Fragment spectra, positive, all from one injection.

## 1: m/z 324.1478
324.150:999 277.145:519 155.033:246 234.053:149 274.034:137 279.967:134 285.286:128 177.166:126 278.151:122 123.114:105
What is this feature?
Tentative formulas, best first: C16H22NO6+ (47% of fragment height). Retention 304 s.

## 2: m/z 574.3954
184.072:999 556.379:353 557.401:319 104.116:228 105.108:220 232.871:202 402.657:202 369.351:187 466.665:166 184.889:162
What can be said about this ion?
Tentative composition C30H57NO7P+. This scan alone may not settle the call. Retention 398 s.

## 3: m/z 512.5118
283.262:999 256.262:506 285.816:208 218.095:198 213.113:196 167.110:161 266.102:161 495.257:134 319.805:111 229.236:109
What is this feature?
Tentative formulas, best first: C32H66NO3+ (35% of fragment height). Retention 455 s.

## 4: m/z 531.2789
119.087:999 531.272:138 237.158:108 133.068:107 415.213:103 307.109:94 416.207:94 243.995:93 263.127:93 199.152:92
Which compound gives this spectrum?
Low-mass fragments fit 119.087 C9H11+. Retention 305 s.

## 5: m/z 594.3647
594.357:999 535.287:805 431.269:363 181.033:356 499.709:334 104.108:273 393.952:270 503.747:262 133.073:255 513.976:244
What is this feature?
Neutral losses: C3H9N to 535.287. Low-mass fragments fit 104.108 C5H14NO+. Possible markers: 104.108 (choline). Retention 375 s.

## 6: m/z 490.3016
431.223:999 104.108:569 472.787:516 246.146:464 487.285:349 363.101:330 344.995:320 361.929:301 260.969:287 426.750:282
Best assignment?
Neutral losses: C3H9N to 431.223. Low-mass fragments fit 104.108 C5H14NO+. Possible markers: 104.108 (choline). Retention 323 s.

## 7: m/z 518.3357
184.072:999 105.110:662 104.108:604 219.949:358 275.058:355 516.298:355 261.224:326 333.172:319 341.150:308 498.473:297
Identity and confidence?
Low-mass fragments fit 104.108 C5H14NO+. Possible markers: 104.108 (choline). Retention 331 s.

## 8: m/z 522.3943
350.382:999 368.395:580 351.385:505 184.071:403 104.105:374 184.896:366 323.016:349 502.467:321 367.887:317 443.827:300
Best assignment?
Tentative composition C27H57NO6P+. Retention 493 s.

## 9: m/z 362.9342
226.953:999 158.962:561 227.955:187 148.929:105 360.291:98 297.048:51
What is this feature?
Likely inorganic or metal-containing ion. Confidence 0.80. Retention 597 s.

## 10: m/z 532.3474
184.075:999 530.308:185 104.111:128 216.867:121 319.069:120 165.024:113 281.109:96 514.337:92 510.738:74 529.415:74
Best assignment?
Tentative formulas, best first: C34H46NO4+ (30% of fragment height). Retention 348 s.

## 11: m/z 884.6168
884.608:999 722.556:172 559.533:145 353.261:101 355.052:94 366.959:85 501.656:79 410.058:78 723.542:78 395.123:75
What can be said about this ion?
Tentative composition C46H87NNaO13+. Another ion of the same compound would help confirm this. Retention 513 s.

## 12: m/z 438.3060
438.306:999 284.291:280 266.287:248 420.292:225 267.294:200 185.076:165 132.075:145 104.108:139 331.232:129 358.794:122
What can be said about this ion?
Neutral losses: H2O to 420.292. Low-mass fragments fit 104.108 C5H14NO+. Possible markers: 104.108 (choline). Retention 359 s.

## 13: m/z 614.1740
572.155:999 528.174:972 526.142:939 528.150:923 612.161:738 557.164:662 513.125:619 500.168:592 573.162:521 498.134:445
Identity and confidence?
Neutral losses: C3H2O3 to 528.174. Retention 312 s.

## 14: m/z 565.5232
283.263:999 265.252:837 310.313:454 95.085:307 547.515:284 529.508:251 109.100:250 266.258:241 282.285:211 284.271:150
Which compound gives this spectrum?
Tentative composition C36H69O4+. Confidence 0.87. Retention 449 s.
Annotated peaks: 547.515 C36H67O3+ (loss of H2O); 283.263 C18H35O2+; 265.252 C18H33O+; 109.100 C8H13+; 95.085 C7H11+

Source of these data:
Organism or sample type: Homo sapiens
Acquired on: maXis
Preparation in this study: Extraction followed a lab SOP for saliva extraction; LC-MS/MS on a maXis instrument.
Study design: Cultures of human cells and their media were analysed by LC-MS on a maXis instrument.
Sample metadata: method: maXis; material: cell culture
Title: Human cell cultures
